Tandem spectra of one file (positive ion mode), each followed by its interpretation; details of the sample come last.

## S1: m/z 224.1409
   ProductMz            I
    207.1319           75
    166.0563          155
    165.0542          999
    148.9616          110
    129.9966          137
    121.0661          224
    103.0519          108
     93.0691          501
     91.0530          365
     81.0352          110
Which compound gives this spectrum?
Ranked ion formulas (unconfirmed): C11H18N3O2+ 0.29. By mass alone: 81.0352 C5H5O+. Retention 11.9 min.

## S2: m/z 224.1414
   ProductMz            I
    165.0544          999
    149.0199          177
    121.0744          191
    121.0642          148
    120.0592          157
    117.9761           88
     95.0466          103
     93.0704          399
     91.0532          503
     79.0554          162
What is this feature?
Ranked ion formulas (unconfirmed): C11H18N3O2+ 0.25. By mass alone: 93.0704 C7H9+, 79.0554 C6H7+. Retention 12.5 min.

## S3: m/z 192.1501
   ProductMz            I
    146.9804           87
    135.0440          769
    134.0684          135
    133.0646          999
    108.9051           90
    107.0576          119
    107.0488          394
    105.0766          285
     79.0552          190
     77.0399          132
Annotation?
By mass alone: 79.0552 C6H7+. Retention 15.2 min.

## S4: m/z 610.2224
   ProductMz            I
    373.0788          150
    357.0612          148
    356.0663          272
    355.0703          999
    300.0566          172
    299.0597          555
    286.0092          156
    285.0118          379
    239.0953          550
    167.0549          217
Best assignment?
Reads as siloxane background ion. Estimated probability 0.95. Retention 15.2 min.

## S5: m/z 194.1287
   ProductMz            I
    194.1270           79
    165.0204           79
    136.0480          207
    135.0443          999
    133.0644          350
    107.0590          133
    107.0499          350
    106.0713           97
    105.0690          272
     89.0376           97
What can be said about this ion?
Ion formula C10H16N3O+; adduct and structure open. This scan alone may not settle the call. Retention 12.5 min.

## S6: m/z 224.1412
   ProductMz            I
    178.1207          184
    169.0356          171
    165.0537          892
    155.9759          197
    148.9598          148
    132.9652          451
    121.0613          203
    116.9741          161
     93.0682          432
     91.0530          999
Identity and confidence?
No annotation. Retention 13.1 min.

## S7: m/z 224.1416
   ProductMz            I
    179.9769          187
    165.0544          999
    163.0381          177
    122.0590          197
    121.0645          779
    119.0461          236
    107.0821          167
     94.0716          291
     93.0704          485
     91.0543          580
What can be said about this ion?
Ranked ion formulas (unconfirmed): C11H18N3O2+ 0.30. By mass alone: 93.0704 C7H9+. Retention 12.6 min.

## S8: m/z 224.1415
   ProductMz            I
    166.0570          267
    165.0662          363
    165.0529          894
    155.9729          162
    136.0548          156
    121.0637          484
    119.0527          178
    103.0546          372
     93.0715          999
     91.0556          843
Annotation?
Ranked ion formulas (unconfirmed): C11H18N3O2+ 0.27. Mass differences fit C3H9N to 165.0662. By mass alone: 93.0715 C7H9+. Retention 12.0 min.

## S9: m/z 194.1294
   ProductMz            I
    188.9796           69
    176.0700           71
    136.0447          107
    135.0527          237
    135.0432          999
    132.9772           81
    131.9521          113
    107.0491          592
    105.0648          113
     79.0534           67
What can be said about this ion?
Ion formula C10H16N3O+; adduct and structure open. This scan alone may not settle the call. Retention 11.7 min.

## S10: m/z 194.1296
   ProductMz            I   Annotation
    136.9512          121
    136.0439          222
    135.0446          999
    133.0668          326 C9H9O+ (CH7N3 lost)
    108.0588          253
    107.0713          112
    107.0591          258 C6H7N2+ (C4H9NO lost)
    107.0475          432
    105.0695          356 C8H9+ (C2H7N3O lost)
     79.0553          166      C6H7+
What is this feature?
Ion formula probably C10H16N3O+. This scan alone may not settle the call. Estimated probability 0.88. Retention 12.2 min.
Ranked candidates for C10H15N3O [M+H]+: Guanoxyfen, N=C(N)NCCCOc1ccccc1 (0.35); N-[2-(1H-imidazol-5-yl)ethyl]-3-methylbut-2-enamide, CC(C)=CC(=O)NCCc1cnc[nH]1 (0.08); something else (0.57)

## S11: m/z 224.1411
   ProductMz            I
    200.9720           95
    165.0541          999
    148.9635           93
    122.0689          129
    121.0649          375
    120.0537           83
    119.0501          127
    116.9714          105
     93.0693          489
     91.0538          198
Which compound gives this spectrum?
Ranked ion formulas (unconfirmed): C11H18N3O2+ 0.20. Retention 12.0 min.

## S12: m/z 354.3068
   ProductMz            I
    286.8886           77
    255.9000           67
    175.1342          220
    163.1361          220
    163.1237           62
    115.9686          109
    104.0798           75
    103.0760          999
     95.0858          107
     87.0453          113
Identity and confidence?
Ranked ion formulas (unconfirmed): C21H40NO3+ 0.30. By mass alone: 87.0453 C4H7O2+. Retention 13.5 min.

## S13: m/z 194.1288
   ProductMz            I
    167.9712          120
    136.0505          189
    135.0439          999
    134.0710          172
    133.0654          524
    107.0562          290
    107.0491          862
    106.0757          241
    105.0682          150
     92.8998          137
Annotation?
Ion formula probably C10H16N3O+. The call may need more than this one scan. Retention 11.8 min.

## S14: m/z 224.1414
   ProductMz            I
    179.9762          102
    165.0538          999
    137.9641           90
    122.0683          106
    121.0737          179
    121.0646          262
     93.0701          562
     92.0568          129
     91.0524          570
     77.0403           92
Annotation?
Ranked ion formulas (unconfirmed): C11H18N3O2+ 0.20. Retention 12.6 min.

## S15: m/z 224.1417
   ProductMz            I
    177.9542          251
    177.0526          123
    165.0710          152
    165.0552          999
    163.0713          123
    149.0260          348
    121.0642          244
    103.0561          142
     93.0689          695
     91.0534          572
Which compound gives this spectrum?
Ranked ion formulas (unconfirmed): C11H18N3O2+ 0.18. Retention 12.4 min.

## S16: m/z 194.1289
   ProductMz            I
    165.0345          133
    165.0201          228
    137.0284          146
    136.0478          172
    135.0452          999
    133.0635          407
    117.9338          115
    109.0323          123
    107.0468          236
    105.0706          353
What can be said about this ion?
Ion formula C10H16N3O+; adduct and structure open. This scan alone may not settle the call. Some main peaks are unassigned, so the spectrum may be mixed. Retention 12.5 min.

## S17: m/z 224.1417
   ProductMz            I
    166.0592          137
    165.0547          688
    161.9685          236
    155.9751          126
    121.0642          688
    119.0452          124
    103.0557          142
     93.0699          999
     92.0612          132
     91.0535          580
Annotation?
Ranked ion formulas (unconfirmed): C11H18N3O2+ 0.12. Retention 12.1 min.

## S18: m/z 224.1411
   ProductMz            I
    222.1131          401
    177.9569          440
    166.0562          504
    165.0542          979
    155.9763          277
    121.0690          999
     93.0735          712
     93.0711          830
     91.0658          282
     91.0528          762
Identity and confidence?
By mass alone: 93.0711 C7H9+. Retention 12.3 min.

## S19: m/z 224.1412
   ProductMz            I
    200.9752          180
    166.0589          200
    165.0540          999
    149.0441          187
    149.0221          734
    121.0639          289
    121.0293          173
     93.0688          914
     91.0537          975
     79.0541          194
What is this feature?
Ranked ion formulas (unconfirmed): C11H18N3O2+ 0.20. Retention 12.4 min.

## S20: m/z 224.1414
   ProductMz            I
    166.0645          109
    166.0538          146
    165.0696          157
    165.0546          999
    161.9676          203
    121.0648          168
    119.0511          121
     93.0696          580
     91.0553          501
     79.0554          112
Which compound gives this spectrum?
Ranked ion formulas (unconfirmed): C11H18N3O2+ 0.14. By mass alone: 79.0554 C6H7+. Retention 13.2 min.

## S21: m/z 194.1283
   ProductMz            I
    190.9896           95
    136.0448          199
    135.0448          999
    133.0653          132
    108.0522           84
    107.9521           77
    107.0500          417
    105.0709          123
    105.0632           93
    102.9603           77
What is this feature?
Ion formula C10H16N3O+; adduct and structure open. This scan alone may not settle the call. Retention 12.1 min.

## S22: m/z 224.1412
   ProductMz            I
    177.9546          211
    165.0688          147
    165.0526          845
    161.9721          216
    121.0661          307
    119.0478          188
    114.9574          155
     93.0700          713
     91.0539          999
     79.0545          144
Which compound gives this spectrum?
Ranked ion formulas (unconfirmed): C11H18N3O2+ 0.13. Retention 13.3 min.

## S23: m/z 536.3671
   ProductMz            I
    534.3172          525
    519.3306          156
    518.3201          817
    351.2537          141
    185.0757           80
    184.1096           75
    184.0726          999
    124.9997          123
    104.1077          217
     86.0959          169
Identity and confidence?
By mass alone: 104.1077 C5H14NO+, 86.0959 C5H12N+. Retention 12.2 min.

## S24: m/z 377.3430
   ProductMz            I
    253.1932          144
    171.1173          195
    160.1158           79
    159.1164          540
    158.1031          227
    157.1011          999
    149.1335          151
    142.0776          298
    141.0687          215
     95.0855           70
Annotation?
Ranked ion formulas (unconfirmed): C25H45O2+ 0.60. If C25H45O2+: fragments: 171.1173 C13H15+, 159.1164 C12H15+, 157.1011 C12H13+, 149.1335 C11H17+, 95.0855 C7H11+. Retention 13.3 min.

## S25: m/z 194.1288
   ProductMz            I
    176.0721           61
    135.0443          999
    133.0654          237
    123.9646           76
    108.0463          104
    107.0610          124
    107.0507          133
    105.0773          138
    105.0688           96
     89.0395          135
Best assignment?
Ion formula C10H16N3O+; adduct and structure open. This scan alone may not settle the call. Some main peaks are unassigned, so the spectrum may be mixed. Retention 12.4 min.

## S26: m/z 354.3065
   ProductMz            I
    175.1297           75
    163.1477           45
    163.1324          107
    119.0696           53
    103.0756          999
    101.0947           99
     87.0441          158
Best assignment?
Ranked ion formulas (unconfirmed): C21H40NO3+ 0.41. By mass alone: 119.0696 C5H11O3+, 87.0441 C4H7O2+. Retention 13.5 min.

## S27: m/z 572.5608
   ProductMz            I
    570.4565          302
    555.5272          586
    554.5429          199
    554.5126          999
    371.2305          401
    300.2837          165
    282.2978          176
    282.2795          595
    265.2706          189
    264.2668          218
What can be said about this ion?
Mass differences fit NH3 to 555.5272, H2O to 554.5429. Retention 15.2 min.

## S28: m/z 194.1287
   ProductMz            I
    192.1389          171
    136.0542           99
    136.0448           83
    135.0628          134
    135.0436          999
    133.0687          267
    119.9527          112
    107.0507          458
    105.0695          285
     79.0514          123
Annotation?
Ion formula C10H16N3O+; adduct and structure open. This scan alone may not settle the call. Retention 12.3 min.

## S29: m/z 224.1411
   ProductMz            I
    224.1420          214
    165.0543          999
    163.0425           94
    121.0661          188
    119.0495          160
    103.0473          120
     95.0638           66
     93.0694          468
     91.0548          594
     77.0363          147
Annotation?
Ranked ion formulas (unconfirmed): C11H18N3O2+ 0.35. Retention 11.8 min.

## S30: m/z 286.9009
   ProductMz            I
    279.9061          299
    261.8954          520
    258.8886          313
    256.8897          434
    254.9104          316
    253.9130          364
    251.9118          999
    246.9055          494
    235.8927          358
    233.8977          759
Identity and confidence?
Mass differences fit CH2O to 256.8897. Retention 14.5 min.

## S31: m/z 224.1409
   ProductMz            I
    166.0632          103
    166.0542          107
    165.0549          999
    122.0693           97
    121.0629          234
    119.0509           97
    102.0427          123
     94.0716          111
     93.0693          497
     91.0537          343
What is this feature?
Ranked ion formulas (unconfirmed): C11H18N3O2+ 0.22. Retention 11.9 min.

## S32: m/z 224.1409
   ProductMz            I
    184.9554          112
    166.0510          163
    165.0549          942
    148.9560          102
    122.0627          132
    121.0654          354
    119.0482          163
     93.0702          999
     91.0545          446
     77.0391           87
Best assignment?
Ranked ion formulas (unconfirmed): C11H18N3O2+ 0.25. Retention 11.7 min.

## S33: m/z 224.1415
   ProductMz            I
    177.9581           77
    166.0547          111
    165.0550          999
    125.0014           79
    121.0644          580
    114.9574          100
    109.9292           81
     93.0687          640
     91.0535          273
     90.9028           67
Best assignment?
Ranked ion formulas (unconfirmed): C11H18N3O2+ 0.14. Retention 12.2 min.

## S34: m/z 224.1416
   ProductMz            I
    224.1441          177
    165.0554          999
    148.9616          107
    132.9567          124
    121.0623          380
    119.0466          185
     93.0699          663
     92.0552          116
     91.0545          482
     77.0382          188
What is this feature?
Ranked ion formulas (unconfirmed): C11H18N3O2+ 0.33. Retention 12.1 min.
